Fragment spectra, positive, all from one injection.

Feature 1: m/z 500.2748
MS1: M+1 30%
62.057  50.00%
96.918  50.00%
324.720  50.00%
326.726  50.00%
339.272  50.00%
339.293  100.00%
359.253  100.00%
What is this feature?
Tentative composition C23H44NNaO7P+. Another ion of the same compound would help confirm this. RT 193 s.

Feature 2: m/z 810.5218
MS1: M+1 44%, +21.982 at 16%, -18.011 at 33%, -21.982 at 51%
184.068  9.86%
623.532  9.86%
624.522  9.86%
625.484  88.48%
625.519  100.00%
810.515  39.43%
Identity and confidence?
Ion formula C42H78NNaO10P+; adduct and structure open. Class: Glycerophospholipids. Another ion of the same compound would help confirm this. Estimated probability 0.94. RT 194 s.

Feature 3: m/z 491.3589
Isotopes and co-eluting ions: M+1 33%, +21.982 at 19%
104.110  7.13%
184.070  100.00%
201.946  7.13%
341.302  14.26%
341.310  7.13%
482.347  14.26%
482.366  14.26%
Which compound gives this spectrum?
Tentative composition C25H52N2O5P+. This scan alone may not settle the call. Some main peaks are unassigned, so the spectrum may be mixed. RT 193 s.

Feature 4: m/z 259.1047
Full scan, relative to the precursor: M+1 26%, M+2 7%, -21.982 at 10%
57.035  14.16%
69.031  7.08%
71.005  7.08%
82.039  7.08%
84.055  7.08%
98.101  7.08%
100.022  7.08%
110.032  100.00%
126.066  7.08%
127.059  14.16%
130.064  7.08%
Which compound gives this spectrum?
By mass alone: 57.035 C3H5O+. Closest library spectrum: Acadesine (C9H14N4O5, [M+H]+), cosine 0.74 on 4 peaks; too weak to name it. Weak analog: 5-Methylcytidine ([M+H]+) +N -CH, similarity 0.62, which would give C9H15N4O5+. RT 190 s.

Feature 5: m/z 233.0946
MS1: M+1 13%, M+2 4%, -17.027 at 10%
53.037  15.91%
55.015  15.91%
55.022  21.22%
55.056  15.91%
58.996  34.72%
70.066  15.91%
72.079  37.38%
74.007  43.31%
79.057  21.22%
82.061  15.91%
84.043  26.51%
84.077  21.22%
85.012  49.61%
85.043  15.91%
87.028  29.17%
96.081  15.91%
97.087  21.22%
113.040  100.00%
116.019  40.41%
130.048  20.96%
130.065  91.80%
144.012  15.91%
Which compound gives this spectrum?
Tentative composition C9H17N2O3S+. This scan alone may not settle the call. RT 191 s.

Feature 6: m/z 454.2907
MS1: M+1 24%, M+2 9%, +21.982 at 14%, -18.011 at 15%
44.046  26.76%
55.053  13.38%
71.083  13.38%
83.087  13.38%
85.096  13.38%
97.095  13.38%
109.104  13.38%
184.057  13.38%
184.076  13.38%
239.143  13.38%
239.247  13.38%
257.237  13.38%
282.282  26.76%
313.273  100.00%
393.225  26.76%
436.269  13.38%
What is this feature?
Tentative composition C21H45NO7P+. Class: Glycerophospholipids. Estimated probability 0.89. RT 190 s.
Fragment ions: 313.273 C19H37O3+; 239.143 C17H19O+; 184.076 C12H10NO+; 55.053 C4H7+

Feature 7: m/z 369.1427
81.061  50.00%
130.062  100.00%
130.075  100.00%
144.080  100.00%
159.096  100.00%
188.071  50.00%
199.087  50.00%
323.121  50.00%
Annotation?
Ion C20H21N2O5+, likely [M+H]+ of C20H20N2O5; structure open. Class: Carboxylic acids and derivatives. This scan alone may not settle the call. Estimated probability 0.83. The spectrum may be mixed. RT 193 s.
Structure candidates for C20H20N2O5 [M+H]+, most likely first: O=C(O)C(Cc1ccc(O)cc1)NC(Cc1c[nH]c2ccccc12)C(=O)O, p=21%; O=C(NC(Cc1ccc(O)cc1)C(=O)O)C(O)Cc1c[nH]c2ccccc12 (in silico), p=3%; none of these, p=76%
Fragment ions: 199.087 C12H11N2O+; 188.071 C11H10NO2+; 144.080 C10H10N+

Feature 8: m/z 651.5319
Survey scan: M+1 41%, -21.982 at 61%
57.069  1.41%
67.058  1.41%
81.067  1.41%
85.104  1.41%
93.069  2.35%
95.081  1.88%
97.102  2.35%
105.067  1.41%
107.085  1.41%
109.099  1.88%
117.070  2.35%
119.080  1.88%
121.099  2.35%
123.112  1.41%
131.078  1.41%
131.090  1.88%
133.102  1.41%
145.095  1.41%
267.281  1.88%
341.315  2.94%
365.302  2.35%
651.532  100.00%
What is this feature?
Tentative composition C43H71O4+. This scan alone may not settle the call. RT 194 s.

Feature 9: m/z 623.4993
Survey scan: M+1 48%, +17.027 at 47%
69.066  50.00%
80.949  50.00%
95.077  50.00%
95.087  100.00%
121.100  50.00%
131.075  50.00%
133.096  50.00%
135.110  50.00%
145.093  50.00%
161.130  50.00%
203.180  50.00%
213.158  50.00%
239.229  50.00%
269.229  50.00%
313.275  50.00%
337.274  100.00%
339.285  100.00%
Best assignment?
Tentative composition C41H67O4+. This scan alone may not settle the call. RT 194 s.

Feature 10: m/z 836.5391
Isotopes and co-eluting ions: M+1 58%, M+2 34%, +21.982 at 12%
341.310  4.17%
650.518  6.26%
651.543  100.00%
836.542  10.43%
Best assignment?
Tentative composition C46H79NO10P+. Class: Glycerophospholipids. Estimated probability 0.80. RT 193 s.

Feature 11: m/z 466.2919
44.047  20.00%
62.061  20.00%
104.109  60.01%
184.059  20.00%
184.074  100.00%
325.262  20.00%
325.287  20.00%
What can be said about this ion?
Likely the lipid LPC 14:1 (C22H44NO7P, [M+H]+). Estimated probability 0.73. RT 193 s.
Fragment ions: 184.059 C8H10NO4+; 62.061 C2H8NO+

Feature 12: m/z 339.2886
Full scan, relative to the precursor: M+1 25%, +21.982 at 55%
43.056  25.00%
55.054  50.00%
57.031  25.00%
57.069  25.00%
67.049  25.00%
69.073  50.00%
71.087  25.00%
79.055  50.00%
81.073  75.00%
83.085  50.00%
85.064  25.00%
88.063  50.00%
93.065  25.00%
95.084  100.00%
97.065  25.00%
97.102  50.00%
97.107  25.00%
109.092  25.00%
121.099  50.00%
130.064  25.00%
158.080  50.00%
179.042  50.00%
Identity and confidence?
Ion formula C21H39O3+; adduct and structure open. Some main peaks are unassigned, so the spectrum may be mixed. RT 195 s.

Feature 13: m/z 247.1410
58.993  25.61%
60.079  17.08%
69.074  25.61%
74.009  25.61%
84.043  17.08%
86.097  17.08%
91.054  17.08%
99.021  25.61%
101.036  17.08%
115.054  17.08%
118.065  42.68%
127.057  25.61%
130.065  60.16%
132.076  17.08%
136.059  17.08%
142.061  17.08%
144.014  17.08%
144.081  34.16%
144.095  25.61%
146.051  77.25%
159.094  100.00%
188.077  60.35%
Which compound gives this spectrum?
By mass alone: 86.097 C5H12N+. The spectrum may be mixed. RT 192 s.

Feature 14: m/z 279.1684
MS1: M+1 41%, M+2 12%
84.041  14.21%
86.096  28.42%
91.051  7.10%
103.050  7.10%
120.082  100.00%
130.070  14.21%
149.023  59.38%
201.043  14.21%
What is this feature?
By mass alone: 86.096 C5H12N+. RT 191 s.

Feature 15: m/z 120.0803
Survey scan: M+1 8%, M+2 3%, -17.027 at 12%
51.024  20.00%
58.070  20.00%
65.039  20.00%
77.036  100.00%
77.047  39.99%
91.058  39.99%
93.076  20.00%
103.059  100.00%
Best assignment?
Ion formula C8H10N+; adduct and structure open. This scan alone may not settle the call. Some main peaks are unassigned, so the spectrum may be mixed. RT 191 s.

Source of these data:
Source: Homo sapiens
Acquired on: ABI Sciex 6600 TripleTOF
Genotype: wild type
Strain: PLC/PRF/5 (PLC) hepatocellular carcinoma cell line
Material: Cultured cells
This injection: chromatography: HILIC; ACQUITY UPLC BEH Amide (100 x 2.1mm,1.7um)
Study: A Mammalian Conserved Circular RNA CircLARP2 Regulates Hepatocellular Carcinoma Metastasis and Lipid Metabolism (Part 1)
